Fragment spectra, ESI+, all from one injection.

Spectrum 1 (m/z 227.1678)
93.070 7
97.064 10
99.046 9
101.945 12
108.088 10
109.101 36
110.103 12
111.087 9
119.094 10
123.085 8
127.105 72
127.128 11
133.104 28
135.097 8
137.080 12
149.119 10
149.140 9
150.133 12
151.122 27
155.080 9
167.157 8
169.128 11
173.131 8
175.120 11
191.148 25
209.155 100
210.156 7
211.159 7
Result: Neutral losses: 2 H2O to 191.148. RT = 177 s

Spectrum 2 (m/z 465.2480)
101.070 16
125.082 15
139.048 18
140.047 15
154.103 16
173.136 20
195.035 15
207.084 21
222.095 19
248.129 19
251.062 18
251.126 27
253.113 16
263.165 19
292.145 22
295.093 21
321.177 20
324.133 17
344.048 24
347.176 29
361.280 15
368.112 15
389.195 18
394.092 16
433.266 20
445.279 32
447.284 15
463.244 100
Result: Low-mass fragments fit 101.070 C4H9N2O+. RT = 268 s

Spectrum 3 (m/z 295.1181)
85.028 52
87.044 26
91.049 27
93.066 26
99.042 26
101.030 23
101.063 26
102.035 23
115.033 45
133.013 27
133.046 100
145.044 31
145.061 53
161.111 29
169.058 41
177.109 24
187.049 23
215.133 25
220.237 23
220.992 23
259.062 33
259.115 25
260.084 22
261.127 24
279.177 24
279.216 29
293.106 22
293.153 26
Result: Low-mass fragments fit 102.035 C7H4N+, 87.044 C4H7O2+, 85.028 C4H5O2+. RT = 152 s

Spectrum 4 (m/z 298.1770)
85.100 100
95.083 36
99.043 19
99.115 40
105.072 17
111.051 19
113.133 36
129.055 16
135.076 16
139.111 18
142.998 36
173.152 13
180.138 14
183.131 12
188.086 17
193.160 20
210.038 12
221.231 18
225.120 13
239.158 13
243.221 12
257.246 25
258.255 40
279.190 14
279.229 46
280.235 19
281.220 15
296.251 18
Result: Low-mass fragments fit 113.133 C8H17+, 85.100 C6H13+. RT = 312 s

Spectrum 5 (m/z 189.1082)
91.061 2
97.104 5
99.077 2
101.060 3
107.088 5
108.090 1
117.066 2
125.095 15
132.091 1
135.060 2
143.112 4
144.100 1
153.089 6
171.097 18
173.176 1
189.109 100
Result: Neutral losses: H2O to 171.097. RT = 185 s

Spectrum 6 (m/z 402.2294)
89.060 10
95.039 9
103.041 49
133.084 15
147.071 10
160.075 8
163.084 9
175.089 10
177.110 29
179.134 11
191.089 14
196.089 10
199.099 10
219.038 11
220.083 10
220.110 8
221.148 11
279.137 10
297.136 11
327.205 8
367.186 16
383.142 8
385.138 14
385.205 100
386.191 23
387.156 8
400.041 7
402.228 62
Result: Neutral losses: NH3 to 385.205. Low-mass fragments fit 89.060 C4H9O2+. RT = 149 s

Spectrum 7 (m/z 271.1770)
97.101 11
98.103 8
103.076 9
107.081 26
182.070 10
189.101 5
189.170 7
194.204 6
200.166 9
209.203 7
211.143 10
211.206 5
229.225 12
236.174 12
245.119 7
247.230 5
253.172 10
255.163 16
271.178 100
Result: Low-mass fragments fit 107.081 C3H11N2O2+, 97.101 C7H13+. RT = 271 s

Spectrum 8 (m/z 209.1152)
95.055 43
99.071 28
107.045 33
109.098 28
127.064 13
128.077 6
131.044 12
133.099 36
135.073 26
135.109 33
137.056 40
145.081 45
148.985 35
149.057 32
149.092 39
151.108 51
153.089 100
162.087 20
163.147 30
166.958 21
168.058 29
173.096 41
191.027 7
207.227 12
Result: Composition C12H17O3+; not identified further. A better scan would help confirm this. Much of the strong signal is not assigned to this ion. RT = 154 s

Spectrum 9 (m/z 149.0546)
93.065 14 C2H9N2O2+
105.029 4 C2H5N2O3+
107.046 20
121.061 13 C3H9N2O3+
149.056 100 precursor
Result: Tentative composition C4H9N2O4+. RT = 152 s

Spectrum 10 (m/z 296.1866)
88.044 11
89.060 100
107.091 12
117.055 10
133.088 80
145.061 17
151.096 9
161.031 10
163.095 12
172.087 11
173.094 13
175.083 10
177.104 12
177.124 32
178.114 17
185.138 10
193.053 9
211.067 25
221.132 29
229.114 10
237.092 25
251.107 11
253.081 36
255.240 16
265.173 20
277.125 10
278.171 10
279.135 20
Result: Tentative composition C16H26NO4+. A better scan would help confirm this. Much of the strong signal is not assigned to this ion. RT = 176 s

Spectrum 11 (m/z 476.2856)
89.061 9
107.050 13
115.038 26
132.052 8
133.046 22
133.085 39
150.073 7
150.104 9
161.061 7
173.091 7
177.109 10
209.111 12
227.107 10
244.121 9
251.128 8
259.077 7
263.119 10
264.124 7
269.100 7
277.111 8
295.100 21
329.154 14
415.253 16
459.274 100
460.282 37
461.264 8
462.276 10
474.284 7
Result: Low-mass fragments fit 107.050 C7H7O+, 89.061 C4H9O2+. RT = 152 s

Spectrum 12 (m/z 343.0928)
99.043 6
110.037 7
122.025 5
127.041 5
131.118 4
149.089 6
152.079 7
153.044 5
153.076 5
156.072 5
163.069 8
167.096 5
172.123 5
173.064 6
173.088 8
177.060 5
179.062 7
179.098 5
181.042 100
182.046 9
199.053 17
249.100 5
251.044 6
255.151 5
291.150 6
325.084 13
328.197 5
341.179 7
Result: Neutral losses: H2O to 325.084, C6H10O5 to 181.042. RT = 166 s

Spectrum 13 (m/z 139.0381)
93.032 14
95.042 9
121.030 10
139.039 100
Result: Composition C7H7O3+; not identified further. A better scan would help confirm this. RT = 124 s

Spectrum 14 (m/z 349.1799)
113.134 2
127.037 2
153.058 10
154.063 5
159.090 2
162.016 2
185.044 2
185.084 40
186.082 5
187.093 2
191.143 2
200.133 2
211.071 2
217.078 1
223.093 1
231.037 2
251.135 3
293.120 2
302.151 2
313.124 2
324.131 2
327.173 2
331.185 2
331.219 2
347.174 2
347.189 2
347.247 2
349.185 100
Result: Tentative composition C14H30NaO8+. This ion alone may not settle the call. RT = 128 s

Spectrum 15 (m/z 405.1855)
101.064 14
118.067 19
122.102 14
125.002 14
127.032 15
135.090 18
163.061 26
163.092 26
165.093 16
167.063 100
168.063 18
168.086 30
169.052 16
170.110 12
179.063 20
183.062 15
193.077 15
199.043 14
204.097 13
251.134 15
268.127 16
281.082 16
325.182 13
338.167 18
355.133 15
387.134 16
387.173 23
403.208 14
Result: Neutral losses: H2O to 387.173. RT = 182 s

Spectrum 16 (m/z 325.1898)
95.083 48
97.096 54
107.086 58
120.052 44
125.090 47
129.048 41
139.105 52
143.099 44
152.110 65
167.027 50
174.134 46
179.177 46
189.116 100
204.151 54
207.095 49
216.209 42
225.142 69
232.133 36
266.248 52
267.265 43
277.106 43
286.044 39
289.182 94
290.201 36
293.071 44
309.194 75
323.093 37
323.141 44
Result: Tentative composition C20H25N2O2+. Much of the strong signal is not assigned to this ion. RT = 223 s

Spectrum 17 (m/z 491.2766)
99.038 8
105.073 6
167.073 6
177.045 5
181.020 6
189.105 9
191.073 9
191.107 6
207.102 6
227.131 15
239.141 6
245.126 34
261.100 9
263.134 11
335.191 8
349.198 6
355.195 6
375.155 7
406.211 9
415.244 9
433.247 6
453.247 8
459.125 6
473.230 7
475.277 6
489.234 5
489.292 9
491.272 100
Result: No confident match or formula. RT = 257 s

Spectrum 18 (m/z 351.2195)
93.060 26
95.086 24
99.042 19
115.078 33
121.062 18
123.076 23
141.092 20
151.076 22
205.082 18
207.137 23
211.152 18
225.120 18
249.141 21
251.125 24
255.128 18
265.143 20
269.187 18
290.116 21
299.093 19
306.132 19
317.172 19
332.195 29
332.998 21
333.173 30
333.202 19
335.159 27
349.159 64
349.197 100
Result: Low-mass fragments fit 141.092 C8H13O2+, 95.086 C7H11+. RT = 214 s

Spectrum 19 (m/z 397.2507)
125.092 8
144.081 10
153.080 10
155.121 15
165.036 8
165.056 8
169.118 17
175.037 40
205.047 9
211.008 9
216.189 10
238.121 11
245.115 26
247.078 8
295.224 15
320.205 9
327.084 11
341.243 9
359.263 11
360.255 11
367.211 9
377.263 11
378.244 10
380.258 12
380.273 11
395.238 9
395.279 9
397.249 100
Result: Low-mass fragments fit 144.081 C10H10N+. RT = 253 s

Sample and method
Species: Homo sapiens
Acquired on: maXis
Preparation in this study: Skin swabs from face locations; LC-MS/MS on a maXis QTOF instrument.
Run details: material: facial skin swab; time: day 1, 4 hours after first use; treatment: Colgate facial cleanser
Study: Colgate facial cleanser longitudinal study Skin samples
